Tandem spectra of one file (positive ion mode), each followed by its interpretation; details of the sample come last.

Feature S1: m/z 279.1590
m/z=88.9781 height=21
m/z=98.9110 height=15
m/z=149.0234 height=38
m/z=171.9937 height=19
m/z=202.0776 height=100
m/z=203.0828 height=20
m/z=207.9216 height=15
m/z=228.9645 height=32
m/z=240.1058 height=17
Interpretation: Composition C16H23O4+; not identified further. A better scan would help confirm this. The spectrum may be mixed. RT 27.8 min. Energy setting: 23.

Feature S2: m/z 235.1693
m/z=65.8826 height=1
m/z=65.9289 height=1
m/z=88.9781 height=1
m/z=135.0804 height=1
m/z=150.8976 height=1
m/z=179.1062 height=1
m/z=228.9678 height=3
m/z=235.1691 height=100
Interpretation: Composition C15H23O2+; not identified further. A better scan would help confirm this. RT 27.9 min. Energy setting: 23.

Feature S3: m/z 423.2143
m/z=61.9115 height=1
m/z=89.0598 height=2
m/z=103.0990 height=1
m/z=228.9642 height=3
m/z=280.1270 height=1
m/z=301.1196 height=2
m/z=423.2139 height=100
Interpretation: Tentative composition C24H32NaO5+. Another ion of the same compound would help confirm this. RT 27.7 min. Energy setting: 23.

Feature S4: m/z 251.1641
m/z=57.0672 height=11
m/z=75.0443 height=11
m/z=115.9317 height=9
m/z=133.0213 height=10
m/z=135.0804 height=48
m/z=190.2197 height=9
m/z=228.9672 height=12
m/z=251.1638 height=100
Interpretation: Tentative composition C15H23O3+. Confidence 0.85. RT 27.9 min. Energy setting: 23.
Structure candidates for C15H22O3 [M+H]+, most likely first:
0.20 butyl 3-(4-hydroxy-3,5-dimethylphenyl)propanoate, CCCCOC(=O)CCc1cc(C)c(O)c(C)c1
0.03 2-methylpropyl 3-(4-hydroxyphenyl)pentanoate, CCC(CC(=O)OCC(C)C)c1ccc(O)cc1
0.77 not listed
Fragment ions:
m/z 251.1638 C15H23O3+ (precursor)
m/z 135.0804 C9H11O+
m/z 75.0443 C3H7O2+

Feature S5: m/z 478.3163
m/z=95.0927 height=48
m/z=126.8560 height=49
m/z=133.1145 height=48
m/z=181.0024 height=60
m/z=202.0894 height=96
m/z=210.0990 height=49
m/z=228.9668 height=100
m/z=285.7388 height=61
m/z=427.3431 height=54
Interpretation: Tentative composition C27H44NO6+. A better scan would help confirm this. Much of the strong signal is not assigned to this ion. The spectrum may be mixed. RT 27.7 min. Energy setting: 23.

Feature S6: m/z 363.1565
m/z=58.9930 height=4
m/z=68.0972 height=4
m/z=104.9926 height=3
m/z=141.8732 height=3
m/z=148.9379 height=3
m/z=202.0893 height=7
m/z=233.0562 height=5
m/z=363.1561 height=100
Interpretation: Composition C21H24NaO4+; not identified further. Another ion of the same compound would help confirm this. RT 27.7 min. Energy setting: 23.

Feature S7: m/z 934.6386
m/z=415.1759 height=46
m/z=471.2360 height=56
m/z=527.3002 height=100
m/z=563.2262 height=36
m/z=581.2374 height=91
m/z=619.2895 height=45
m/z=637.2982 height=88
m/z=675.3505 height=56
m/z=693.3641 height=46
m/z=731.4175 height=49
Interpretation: Tentative composition C56H88NO10+. RT 27.6 min. Energy setting: 23.

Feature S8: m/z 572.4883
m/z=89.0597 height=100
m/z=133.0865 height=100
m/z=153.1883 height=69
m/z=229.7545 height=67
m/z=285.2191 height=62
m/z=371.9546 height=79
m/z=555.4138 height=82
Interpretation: Tentative composition C33H66NO6+. Much of the strong signal is not assigned to this ion. RT 27.8 min. Energy setting: 23.

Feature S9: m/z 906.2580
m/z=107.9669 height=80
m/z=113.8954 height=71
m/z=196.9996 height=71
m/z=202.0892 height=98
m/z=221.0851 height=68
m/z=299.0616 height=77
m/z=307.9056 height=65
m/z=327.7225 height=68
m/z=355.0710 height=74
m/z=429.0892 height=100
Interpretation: Reads as siloxane background ion. A better scan would help confirm this. Confidence 0.93. RT 27.9 min. Energy setting: 23.

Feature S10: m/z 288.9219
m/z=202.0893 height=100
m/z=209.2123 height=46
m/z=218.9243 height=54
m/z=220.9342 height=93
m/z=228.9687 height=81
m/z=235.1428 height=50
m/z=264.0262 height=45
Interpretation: Reads as inorganic or metal-containing ion. A better scan would help confirm this. Confidence 0.78. RT 27.7 min. Energy setting: 23.

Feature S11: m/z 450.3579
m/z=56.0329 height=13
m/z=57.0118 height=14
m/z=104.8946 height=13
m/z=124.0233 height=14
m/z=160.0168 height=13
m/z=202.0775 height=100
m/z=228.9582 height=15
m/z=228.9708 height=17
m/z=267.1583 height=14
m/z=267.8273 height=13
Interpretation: Tentative composition C27H48NO4+. A better scan would help confirm this. RT 27.8 min. Energy setting: 23.

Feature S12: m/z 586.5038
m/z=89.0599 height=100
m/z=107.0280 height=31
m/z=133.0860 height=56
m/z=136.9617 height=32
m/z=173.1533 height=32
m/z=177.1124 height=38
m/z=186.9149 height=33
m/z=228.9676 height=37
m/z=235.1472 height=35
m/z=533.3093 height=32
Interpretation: Tentative composition C34H68NO6+. Confidence 0.65. RT 27.6 min. Energy setting: 23.
Fragment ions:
m/z 235.1472 C18H19+
m/z 173.1533 C10H21O2+

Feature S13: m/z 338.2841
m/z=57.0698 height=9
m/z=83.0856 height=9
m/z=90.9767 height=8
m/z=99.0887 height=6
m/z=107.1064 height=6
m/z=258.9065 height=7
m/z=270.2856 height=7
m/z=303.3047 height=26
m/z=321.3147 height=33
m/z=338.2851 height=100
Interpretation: No confident formula. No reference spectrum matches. The spectrum may be mixed. RT 27.8 min. Energy setting: 23.

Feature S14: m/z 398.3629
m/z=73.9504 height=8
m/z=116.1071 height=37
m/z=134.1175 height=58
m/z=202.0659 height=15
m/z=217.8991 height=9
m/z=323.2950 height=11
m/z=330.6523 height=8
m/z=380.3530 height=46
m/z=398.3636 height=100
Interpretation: A weak lead: FA 18:1 amide of diisopropanolamine, C24H47NO3, [M+H]+. Confidence 0.61. RT 27.6 min. Energy setting: 23.
Fragment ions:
m/z 398.3636 C24H48NO3+ (precursor)
m/z 380.3530 C24H46NO2+ (H2O lost)
m/z 323.2950 C21H39O2+ (C3H9NO lost)
m/z 134.1175 C6H16NO2+
m/z 116.1071 C6H14NO+

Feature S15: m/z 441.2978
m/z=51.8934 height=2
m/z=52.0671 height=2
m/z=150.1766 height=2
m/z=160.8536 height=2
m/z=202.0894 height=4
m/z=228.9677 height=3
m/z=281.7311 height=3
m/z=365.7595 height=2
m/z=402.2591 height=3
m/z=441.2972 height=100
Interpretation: Tentative composition C26H42NaO4+. Another ion of the same compound would help confirm this. The spectrum may be mixed. RT 27.6 min. Energy setting: 23.

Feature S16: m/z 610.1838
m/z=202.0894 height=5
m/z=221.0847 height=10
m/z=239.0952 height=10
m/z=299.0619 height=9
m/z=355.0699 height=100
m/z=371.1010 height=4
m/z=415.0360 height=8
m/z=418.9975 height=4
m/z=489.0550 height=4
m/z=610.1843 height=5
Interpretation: Reads as siloxane background ion. Confidence 0.95. RT 27.7 min. Energy setting: 23.

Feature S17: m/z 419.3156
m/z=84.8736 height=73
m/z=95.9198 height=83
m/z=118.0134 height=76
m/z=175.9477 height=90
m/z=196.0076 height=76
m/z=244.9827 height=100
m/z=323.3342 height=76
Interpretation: Tentative composition C26H43O4+. A better scan would help confirm this. Much of the strong signal is not assigned to this ion. RT 27.6 min. Energy setting: 23.

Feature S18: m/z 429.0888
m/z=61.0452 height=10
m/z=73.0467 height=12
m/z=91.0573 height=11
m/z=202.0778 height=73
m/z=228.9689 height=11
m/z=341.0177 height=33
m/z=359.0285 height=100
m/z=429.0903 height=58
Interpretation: Reads as siloxane background ion. Confidence 0.95. RT 28.1 min. Energy setting: 23.

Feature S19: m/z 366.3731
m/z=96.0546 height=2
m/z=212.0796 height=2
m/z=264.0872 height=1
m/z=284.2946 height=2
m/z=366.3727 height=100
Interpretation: Tentative composition C24H48NO+. RT 27.6 min. Energy setting: 23.

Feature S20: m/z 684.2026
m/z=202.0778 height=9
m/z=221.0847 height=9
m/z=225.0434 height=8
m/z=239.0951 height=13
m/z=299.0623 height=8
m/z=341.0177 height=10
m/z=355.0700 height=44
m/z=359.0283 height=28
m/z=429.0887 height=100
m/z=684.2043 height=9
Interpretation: Reads as siloxane background ion. Confidence 0.95. RT 27.8 min. Energy setting: 23.

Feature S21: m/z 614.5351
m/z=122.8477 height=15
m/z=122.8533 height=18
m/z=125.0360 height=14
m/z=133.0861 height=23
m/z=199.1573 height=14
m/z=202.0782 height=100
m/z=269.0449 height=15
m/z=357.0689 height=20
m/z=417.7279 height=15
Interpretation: Tentative composition C36H72NO6+. A better scan would help confirm this. RT 27.8 min. Energy setting: 23.

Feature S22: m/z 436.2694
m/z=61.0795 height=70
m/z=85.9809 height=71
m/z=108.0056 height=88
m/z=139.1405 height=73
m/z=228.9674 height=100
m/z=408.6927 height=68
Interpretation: Tentative composition C24H38NO6+. A better scan would help confirm this. Much of the strong signal is not assigned to this ion. RT 27.7 min. Energy setting: 23.

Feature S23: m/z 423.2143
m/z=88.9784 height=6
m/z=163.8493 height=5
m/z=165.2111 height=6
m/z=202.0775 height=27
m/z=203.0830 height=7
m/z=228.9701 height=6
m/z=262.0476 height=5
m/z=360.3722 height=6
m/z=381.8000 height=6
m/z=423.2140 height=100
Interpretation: Tentative composition C24H32NaO5+. Another ion of the same compound would help confirm this. RT 28.0 min. Energy setting: 23.

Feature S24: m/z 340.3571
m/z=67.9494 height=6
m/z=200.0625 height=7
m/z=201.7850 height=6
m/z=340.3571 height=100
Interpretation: Tentative composition C22H46NO+. A better scan would help confirm this. RT 27.9 min. Energy setting: 23.

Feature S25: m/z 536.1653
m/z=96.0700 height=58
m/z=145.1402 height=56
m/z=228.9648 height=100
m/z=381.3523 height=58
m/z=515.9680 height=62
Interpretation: Reads as siloxane background ion. A better scan would help confirm this. Confidence 0.93. RT 27.7 min. Energy setting: 23.

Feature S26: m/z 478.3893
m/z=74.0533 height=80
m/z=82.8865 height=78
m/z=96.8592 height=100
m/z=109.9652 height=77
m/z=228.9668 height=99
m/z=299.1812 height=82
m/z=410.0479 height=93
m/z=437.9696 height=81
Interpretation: Tentative composition C29H52NO4+. A better scan would help confirm this. Much of the strong signal is not assigned to this ion. The spectrum may be mixed. RT 28.0 min. Energy setting: 23.

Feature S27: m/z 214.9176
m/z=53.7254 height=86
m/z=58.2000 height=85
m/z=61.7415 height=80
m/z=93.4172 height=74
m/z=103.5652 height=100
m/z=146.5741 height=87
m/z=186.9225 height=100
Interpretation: Reads as inorganic or metal-containing ion. A better scan would help confirm this. Confidence 0.78. RT 28.1 min. Energy setting: 23.

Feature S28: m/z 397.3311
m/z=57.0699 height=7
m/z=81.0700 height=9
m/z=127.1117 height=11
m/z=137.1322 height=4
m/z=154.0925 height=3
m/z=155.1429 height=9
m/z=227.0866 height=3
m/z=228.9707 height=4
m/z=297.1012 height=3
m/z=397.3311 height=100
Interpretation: Tentative composition C24H45O4+. RT 27.6 min. Energy setting: 23.
Fragment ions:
m/z 397.3311 C24H45O4+ (precursor)
m/z 155.1429 C10H19O+
m/z 137.1322 C10H17+
m/z 127.1117 C8H15O+
m/z 81.0700 C6H9+
m/z 57.0699 C4H9+

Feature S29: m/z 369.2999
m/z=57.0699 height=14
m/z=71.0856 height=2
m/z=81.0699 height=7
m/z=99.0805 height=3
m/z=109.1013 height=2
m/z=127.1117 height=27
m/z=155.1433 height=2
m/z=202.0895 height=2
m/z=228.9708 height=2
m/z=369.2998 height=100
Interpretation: Tentative composition C22H41O4+. RT 27.8 min. Energy setting: 23.
Fragment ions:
m/z 369.2998 C22H41O4+ (precursor)
m/z 155.1433 C10H19O+
m/z 127.1117 C8H15O+
m/z 109.1013 C8H13+
m/z 99.0805 C6H11O+
m/z 81.0699 C6H9+
m/z 71.0856 C5H11+
m/z 57.0699 C4H9+

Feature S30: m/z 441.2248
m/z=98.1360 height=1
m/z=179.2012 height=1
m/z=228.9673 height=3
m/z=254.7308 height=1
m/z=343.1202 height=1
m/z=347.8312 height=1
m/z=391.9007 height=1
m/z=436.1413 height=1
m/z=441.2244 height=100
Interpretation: Tentative composition C24H34NaO6+. Another ion of the same compound would help confirm this. RT 27.6 min. Energy setting: 23.

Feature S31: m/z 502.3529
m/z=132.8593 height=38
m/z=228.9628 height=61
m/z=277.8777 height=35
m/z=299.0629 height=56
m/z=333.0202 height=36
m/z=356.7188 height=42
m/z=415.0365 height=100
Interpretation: Reads as siloxane background ion. A better scan would help confirm this. Confidence 0.93. The spectrum may be mixed. RT 27.8 min. Energy setting: 23.

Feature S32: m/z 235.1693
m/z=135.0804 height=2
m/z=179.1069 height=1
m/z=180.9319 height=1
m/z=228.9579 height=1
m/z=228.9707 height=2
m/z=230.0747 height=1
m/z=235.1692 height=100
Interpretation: Composition C15H23O2+; not identified further. A better scan would help confirm this. RT 27.6 min. Energy setting: 23.

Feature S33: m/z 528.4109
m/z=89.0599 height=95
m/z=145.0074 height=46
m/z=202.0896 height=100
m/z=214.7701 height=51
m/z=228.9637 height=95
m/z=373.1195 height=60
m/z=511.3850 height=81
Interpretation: Composition C26H58NO9+; not identified further. A better scan would help confirm this. Much of the strong signal is not assigned to this ion. RT 27.7 min. Energy setting: 23.

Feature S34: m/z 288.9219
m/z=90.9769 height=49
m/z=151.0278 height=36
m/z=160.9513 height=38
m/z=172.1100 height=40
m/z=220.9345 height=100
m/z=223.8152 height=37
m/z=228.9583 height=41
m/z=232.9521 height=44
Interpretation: Reads as inorganic or metal-containing ion. Confidence 0.65. RT 28.1 min. Energy setting: 23.

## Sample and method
Sample origin: Homo sapiens
Acquired on: Thermo Orbitrap Exploris 240
Study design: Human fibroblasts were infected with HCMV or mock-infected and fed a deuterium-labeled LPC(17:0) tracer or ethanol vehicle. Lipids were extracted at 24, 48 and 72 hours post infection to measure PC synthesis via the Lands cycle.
Strain: HFF-hTERT fibroblasts
Time: 72 hours post infection
Treatment: mock infection
Material: cultured fibroblast cells
Sample: infection status: Uninfected
Title: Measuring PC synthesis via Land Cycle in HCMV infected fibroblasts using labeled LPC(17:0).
